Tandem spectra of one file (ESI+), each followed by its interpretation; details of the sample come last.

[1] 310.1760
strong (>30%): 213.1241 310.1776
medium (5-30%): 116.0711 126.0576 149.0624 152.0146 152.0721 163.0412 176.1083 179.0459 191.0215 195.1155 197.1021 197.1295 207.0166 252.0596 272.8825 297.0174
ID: C15H24N3O4+; most likely C15H23N3O4 as [M+H]+. No structure assigned. A better scan would help confirm this. RT = 0.7 min.
Fragment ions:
- m/z 310.1776 precursor
- m/z 213.1241 C10H17N2O3+
- m/z 197.1295 C10H17N2O2+
- m/z 179.0459 C8H7N2O3+
- m/z 176.1083 C11H14NO+
- m/z 152.0721 C8H10NO2+
- m/z 116.0711 C5H10NO2+
Possible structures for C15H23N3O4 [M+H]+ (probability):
- Pro-Pro-Pro, O=C(O)C1CCCN1C(=O)C1CCCN1C(=O)C1CCCN1, p=16%
- something else, p=84%

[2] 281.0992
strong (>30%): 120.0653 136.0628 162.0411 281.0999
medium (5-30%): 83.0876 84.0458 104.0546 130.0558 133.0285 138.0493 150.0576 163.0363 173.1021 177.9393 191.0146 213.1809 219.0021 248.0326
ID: C10H13N6O4+; most likely C10H12N6O4 as [M+H]+. No structure assigned. RT = 1.0 min.
Fragment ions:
- m/z 162.0411 C6H4N5O+
- m/z 136.0628 C5H6N5+
- m/z 120.0653 C4H10NO3+
- m/z 84.0458 C4H6NO+
Possible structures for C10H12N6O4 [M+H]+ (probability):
- 3-hydroxy-2-(7H-purin-6-ylcarbamoylamino)butanoic acid, CC(O)C(NC(=O)Nc1ncnc2nc[nH]c12)C(=O)O, p=39%
- CC(O)C(NC(=O)Nc1ncnc2[nH]ncc12)C(=O)O, p=11%
- 5-(6-aminopurin-9-yl)-3,4-dihydroxyoxolane-2-carboxamide, NC(=O)C1OC(n2cnc3c(N)ncnc32)C(O)C1O, p=3%
- something else, p=47%

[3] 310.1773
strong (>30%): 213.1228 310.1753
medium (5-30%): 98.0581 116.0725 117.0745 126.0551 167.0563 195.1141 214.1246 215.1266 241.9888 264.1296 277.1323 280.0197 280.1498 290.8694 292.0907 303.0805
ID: Ion formula probably C15H24N3O4+. RT = 0.6 min.
Fragment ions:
- m/z 310.1753 precursor
- m/z 213.1228 C10H17N2O3+
- m/z 195.1141 C10H15N2O2+
- m/z 126.0551 C6H8NO2+
Possible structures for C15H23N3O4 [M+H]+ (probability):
- Pro-Pro-Pro, O=C(O)C1CCCN1C(=O)C1CCCN1C(=O)C1CCCN1, p=22%
- CC(O)C1C(=O)N2CCCC2C(=O)N2CCCC2C(=O)N1C (in silico), p=5%
- something else, p=73%

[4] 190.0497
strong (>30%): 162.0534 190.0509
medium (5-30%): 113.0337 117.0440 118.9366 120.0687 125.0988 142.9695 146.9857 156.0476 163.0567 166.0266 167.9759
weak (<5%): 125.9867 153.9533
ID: Ion formula C10H8NO3+; adduct and structure open. A better scan would help confirm this. RT = 1.4 min

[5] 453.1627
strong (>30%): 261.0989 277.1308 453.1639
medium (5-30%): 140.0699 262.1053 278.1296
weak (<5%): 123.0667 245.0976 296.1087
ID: C19H25N4O9+; most likely C19H24N4O9 as [M+H]+. No structure assigned. RT = 0.5 min.
Fragment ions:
- m/z 453.1639 precursor
- m/z 278.1296 C17H16N3O+
- m/z 277.1308 C13H17N4O3+
- m/z 140.0699 C7H10NO2+

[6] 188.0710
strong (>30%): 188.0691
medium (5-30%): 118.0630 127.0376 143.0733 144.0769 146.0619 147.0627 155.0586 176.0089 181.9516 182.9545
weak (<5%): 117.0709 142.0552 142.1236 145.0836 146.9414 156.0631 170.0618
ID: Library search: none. No confident formula. Small ions: 117.0709 C9H9+. RT = 0.9 min

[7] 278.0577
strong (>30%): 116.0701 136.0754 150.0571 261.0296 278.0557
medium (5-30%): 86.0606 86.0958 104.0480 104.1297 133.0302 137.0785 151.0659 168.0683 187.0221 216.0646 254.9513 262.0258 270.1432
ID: C10H13N3NaO3S+; most likely C10H13N3O3S as [M+Na]+. No structure assigned. This ion alone may not settle the call. RT = 0.7 min.
Fragment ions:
- m/z 278.0557 precursor
- m/z 262.0258 C9H9N3NaO3S+
- m/z 261.0296 C10H10N2NaO3S+
- m/z 216.0646 C10H11NNaO3+
- m/z 136.0754 C8H10NO+
- m/z 116.0701 C5H10NO2+
- m/z 104.0480 C5H7NNa+
- m/z 86.0606 C4H8NO+

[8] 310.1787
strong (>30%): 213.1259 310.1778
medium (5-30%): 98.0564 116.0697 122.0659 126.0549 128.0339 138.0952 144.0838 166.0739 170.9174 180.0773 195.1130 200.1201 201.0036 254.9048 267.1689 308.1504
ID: Ion formula probably C15H24N3O4+. A better scan would help confirm this. RT = 0.7 min.
Fragment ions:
- m/z 310.1778 precursor
- m/z 267.1689 C14H23N2O3+
- m/z 195.1130 C10H15N2O2+
- m/z 180.0773 C8H10N3O2+
- m/z 128.0339 C5H6NO3+
- m/z 126.0549 C6H8NO2+
- m/z 116.0697 C5H10NO2+
Possible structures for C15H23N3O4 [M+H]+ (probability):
- Pro-Pro-Pro, O=C(O)C1CCCN1C(=O)C1CCCN1C(=O)C1CCCN1, p=14%
- something else, p=86%

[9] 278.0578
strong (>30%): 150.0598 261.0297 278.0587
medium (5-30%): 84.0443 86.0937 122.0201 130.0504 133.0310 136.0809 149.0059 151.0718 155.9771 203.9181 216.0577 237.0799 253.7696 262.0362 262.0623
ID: C10H13N3NaO3S+; most likely C10H13N3O3S as [M+Na]+. No structure assigned. This ion alone may not settle the call. RT = 0.7 min.
Fragment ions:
- m/z 278.0587 precursor
- m/z 261.0297 C10H10N2NaO3S+
- m/z 216.0577 C9H11N3NaS+
- m/z 149.0059 C8H5OS+
- m/z 130.0504 C5H8NO3+
- m/z 84.0443 C4H6NO+

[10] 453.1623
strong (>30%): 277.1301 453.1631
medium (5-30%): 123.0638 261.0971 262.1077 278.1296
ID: C19H25N4O9+; most likely C19H24N4O9 as [M+H]+. No structure assigned. RT = 0.9 min.
Fragment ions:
- m/z 453.1631 precursor
- m/z 278.1296 C17H16N3O+
- m/z 277.1301 C13H17N4O3+
- m/z 262.1077 C14H16NO4+

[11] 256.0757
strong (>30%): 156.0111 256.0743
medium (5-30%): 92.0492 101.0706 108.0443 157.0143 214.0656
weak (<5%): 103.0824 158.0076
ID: C10H14N3O3S+; most likely C10H13N3O3S as [M+H]+. No structure assigned. RT = 0.7 min.
Fragment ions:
- m/z 256.0743 precursor
- m/z 214.0656 C8H12N3O2S+
- m/z 156.0111 C6H6NO2S+
- m/z 108.0443 C6H6NO+
- m/z 101.0706 C4H9N2O+
- m/z 92.0492 C6H6N+
Possible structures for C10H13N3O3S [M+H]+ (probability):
- 4-amino-N-(5-oxopyrrolidin-3-yl)benzenesulfonamide, Nc1ccc(S(=O)(=O)NC2CNC(=O)C2)cc1, p=10%
- N'-(4-aminophenyl)sulfonyl-3-oxobutanimidamide, CC(=O)CC(N)=NS(=O)(=O)c1ccc(N)cc1, p=8%
- 4-amino-N-(5-methyl-2H-1,3-oxazol-3-yl)benzenesulfonamide, CC1=CN(NS(=O)(=O)c2ccc(N)cc2)CO1, p=4%
- something else, p=78%

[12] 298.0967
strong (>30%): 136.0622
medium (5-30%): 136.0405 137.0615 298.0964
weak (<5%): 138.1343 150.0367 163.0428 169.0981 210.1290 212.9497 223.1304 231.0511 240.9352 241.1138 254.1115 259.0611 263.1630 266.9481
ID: [M+H]+ of C11H15N5O3S; a weak lead is 5'-methylthioadenosine, CSCC1OC(n2cnc3c(N)ncnc32)C(O)C1O or something close to it. Likely class: 5'-deoxyribonucleosides. RT = 1.1 min.
Fragment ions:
- m/z 298.0964 precursor
- m/z 169.0981 C8H13N2O2+
- m/z 136.0622 C5H6N5+
- m/z 136.0405 C7H6NO2+
Possible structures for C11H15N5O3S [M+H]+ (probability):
- 5'-methylthioadenosine, CSCC1OC(n2cnc3c(N)ncnc32)C(O)C1O, p=36%
- CSC1C(O)C(CO)OC1n1cnc2c(N)ncnc21, p=12%
- CSC1C(CO)OC(n2cnc3c(N)ncnc32)C1O, p=6%
- 2-(6-aminopurin-9-yl)-5-(2-sulfanylethyl)oxolane-3,4-diol, Nc1ncnc2c1ncn2C1OC(CCS)C(O)C1O, p=3%
- something else, p=43%

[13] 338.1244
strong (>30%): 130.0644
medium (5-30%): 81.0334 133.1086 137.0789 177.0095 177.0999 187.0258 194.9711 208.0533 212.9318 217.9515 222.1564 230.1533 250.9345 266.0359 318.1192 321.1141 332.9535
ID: Ion formula probably C16H20NO7+. A better scan would help confirm this. RT = 1.2 min

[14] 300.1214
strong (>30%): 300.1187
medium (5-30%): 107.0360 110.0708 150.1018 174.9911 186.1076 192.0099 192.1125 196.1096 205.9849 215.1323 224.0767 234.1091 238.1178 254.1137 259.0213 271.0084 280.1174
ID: Ion formula probably C12H18N3O6+. A better scan would help confirm this. RT = 0.6 min.
Fragment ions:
- m/z 300.1187 precursor
- m/z 254.1137 C11H16N3O4+
- m/z 238.1178 C11H16N3O3+
- m/z 234.1091 C8H16N3O5+
- m/z 192.1125 C10H14N3O+
- m/z 150.1018 C8H12N3+
- m/z 110.0708 C5H8N3+
Possible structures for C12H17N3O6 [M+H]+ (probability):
- O=C(O)CCCC(NC(Cc1cnc[nH]1)C(=O)O)C(=O)O, p=10%
- something else, p=90%

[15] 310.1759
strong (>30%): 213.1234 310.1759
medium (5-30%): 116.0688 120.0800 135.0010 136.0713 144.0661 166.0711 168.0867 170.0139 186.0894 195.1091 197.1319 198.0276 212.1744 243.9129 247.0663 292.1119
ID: C15H24N3O4+; most likely C15H23N3O4 as [M+H]+. No structure assigned. A better scan would help confirm this. RT = 0.6 min.
Fragment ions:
- m/z 310.1759 precursor
- m/z 213.1234 C10H17N2O3+
- m/z 144.0661 C6H10NO3+
- m/z 136.0713 C3H10N3O3+
- m/z 120.0800 C8H10N+
Possible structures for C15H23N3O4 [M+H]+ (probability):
- Pro-Pro-Pro, O=C(O)C1CCCN1C(=O)C1CCCN1C(=O)C1CCCN1, p=16%
- something else, p=84%

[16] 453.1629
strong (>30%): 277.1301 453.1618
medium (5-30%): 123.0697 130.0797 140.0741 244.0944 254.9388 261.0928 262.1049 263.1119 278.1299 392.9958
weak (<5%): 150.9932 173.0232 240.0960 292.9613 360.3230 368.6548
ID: C19H25N4O9+; most likely C19H24N4O9 as [M+H]+. No structure assigned. Likely class: Organooxygen compounds. A better scan would help confirm this. RT = 0.9 min.
Fragment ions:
- m/z 453.1618 precursor
- m/z 278.1299 C17H16N3O+
- m/z 277.1301 C13H17N4O3+
- m/z 263.1119 C11H19O7+
- m/z 262.1049 C9H16N3O6+
- m/z 244.0944 C9H14N3O5+

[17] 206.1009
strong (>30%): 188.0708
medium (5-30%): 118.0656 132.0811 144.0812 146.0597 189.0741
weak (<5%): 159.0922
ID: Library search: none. No confident formula. Small ions: 144.0812 C10H10N+, 132.0811 C9H10N+, 118.0656 C8H8N+. RT = 1.0 min

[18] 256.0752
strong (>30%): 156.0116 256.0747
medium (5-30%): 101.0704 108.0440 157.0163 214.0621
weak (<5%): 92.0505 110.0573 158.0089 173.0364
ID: C10H14N3O3S+; most likely C10H13N3O3S as [M+H]+. No structure assigned. Likely class: Benzene and substituted derivatives. RT = 0.7 min.
Fragment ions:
- m/z 256.0747 precursor
- m/z 156.0116 C6H6NO2S+
- m/z 108.0440 C6H6NO+
- m/z 101.0704 C4H9N2O+
Possible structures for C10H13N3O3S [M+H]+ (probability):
- 4-amino-N-(5-oxopyrrolidin-3-yl)benzenesulfonamide, Nc1ccc(S(=O)(=O)NC2CNC(=O)C2)cc1, p=10%
- N'-(4-aminophenyl)sulfonyl-3-oxobutanimidamide, CC(=O)CC(N)=NS(=O)(=O)c1ccc(N)cc1, p=8%
- 4-amino-N-(5-methyl-2H-1,3-oxazol-3-yl)benzenesulfonamide, CC1=CN(NS(=O)(=O)c2ccc(N)cc2)CO1, p=4%
- something else, p=78%

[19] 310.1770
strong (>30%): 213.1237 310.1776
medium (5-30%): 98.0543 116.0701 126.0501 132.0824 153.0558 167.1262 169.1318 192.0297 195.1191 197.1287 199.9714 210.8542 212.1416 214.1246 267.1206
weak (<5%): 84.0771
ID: Ion formula probably C15H24N3O4+. RT = 0.5 min.
Fragment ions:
- m/z 310.1776 precursor
- m/z 213.1237 C10H17N2O3+
- m/z 197.1287 C10H17N2O2+
- m/z 153.0558 C8H9O3+
- m/z 116.0701 C5H10NO2+
Possible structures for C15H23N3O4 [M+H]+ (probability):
- Pro-Pro-Pro, O=C(O)C1CCCN1C(=O)C1CCCN1C(=O)C1CCCN1, p=39%
- something else, p=61%

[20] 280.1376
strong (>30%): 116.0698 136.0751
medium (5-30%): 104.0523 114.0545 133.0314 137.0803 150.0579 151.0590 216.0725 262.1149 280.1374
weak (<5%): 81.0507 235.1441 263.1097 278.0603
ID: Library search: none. Tentative formulas, best first: C15H22NO2S+ 0.68; C11H22NO7+ 0.30. The first would be C15H21NO2S as [M+H]+. Assuming C15H22NO2S+: fragment formulas: 150.0579 C5H12NO2S+, 136.0751 C8H10NO+, 133.0314 C5H9O2S+, 116.0698 C5H10NO2+, 114.0545 C5H8NO2+, 104.0523 C4H10NS+. RT = 0.7 min

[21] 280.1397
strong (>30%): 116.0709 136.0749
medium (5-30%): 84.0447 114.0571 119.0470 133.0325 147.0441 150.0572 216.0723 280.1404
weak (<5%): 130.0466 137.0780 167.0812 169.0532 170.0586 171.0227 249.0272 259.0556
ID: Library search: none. Tentative formulas, best first: C11H22NO7+ 0.49; C12H26NO2S2+ 0.10. Small ions: 116.0709 C5H10NO2+, 84.0447 C4H6NO+. RT = 0.8 min

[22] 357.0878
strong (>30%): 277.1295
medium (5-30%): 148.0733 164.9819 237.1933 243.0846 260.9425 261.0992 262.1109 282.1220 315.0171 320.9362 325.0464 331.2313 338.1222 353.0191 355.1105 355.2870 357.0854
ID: Ion formula probably C13H17N4O6S+. RT = 1.1 min.
Fragment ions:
- m/z 357.0854 precursor
- m/z 277.1295 C13H17N4O3+
- m/z 261.0992 C12H13N4O3+
Possible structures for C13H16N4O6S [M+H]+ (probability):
- COc1cc(Cc2cnc(N)nc2N)cc(OS(=O)(=O)O)c1OC (in silico), p=11%
- something else, p=89%

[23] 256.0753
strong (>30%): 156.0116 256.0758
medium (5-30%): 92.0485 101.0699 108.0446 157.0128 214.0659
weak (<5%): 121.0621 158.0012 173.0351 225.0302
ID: C10H14N3O3S+; most likely C10H13N3O3S as [M+H]+. No structure assigned. Likely class: Benzene and substituted derivatives. RT = 0.7 min.
Fragment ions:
- m/z 256.0758 precursor
- m/z 214.0659 C8H12N3O2S+
- m/z 156.0116 C6H6NO2S+
- m/z 108.0446 C6H6NO+
- m/z 101.0699 C4H9N2O+
- m/z 92.0485 C6H6N+
Possible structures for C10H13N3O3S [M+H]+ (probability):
- 4-amino-N-(5-oxopyrrolidin-3-yl)benzenesulfonamide, Nc1ccc(S(=O)(=O)NC2CNC(=O)C2)cc1, p=10%
- N'-(4-aminophenyl)sulfonyl-3-oxobutanimidamide, CC(=O)CC(N)=NS(=O)(=O)c1ccc(N)cc1, p=8%
- 4-amino-N-(5-methyl-2H-1,3-oxazol-3-yl)benzenesulfonamide, CC1=CN(NS(=O)(=O)c2ccc(N)cc2)CO1, p=4%
- something else, p=78%

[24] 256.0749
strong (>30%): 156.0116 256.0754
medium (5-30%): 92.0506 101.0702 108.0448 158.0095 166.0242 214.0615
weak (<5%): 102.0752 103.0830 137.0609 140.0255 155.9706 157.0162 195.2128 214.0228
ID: C10H14N3O3S+; most likely C10H13N3O3S as [M+H]+. No structure assigned. Likely class: Benzene and substituted derivatives. RT = 0.7 min.
Fragment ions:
- m/z 256.0754 precursor
- m/z 166.0242 C6H4N3O3+
- m/z 156.0116 C6H6NO2S+
- m/z 137.0609 C8H9O2+
- m/z 108.0448 C6H6NO+
- m/z 101.0702 C4H9N2O+
- m/z 92.0506 C6H6N+
Possible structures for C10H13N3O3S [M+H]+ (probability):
- 4-amino-N-(5-oxopyrrolidin-3-yl)benzenesulfonamide, Nc1ccc(S(=O)(=O)NC2CNC(=O)C2)cc1, p=10%
- N'-(4-aminophenyl)sulfonyl-3-oxobutanimidamide, CC(=O)CC(N)=NS(=O)(=O)c1ccc(N)cc1, p=8%
- 4-amino-N-(5-methyl-2H-1,3-oxazol-3-yl)benzenesulfonamide, CC1=CN(NS(=O)(=O)c2ccc(N)cc2)CO1, p=4%
- something else, p=78%

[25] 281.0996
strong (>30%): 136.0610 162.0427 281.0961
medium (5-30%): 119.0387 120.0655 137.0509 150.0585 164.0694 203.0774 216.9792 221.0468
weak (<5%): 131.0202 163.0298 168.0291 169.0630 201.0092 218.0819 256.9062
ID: Tentatively 3-hydroxy-2-(7H-purin-6-ylcarbamoylamino)butanoic acid, CC(O)C(NC(=O)Nc1ncnc2nc[nH]c12)C(=O)O (C10H12N6O4, [M+H]+). RT = 1.0 min.
Fragment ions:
- m/z 203.0774 C6H11N4O4+
- m/z 168.0291 C7H6NO4+
- m/z 120.0655 C4H10NO3+
Possible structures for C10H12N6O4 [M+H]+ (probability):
- 3-hydroxy-2-(7H-purin-6-ylcarbamoylamino)butanoic acid, CC(O)C(NC(=O)Nc1ncnc2nc[nH]c12)C(=O)O, p=58%
- something else, p=42%

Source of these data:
Organism: Homo sapiens
MS platform: impact
Study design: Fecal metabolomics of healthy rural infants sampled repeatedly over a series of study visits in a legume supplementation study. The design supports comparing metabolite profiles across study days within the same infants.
Clinical group: healthy
Method: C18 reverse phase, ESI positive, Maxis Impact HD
Material: feces
Time: day 0
Extract: ethanol-water (9:1)
Title: Malawi Legume Study
MassIVE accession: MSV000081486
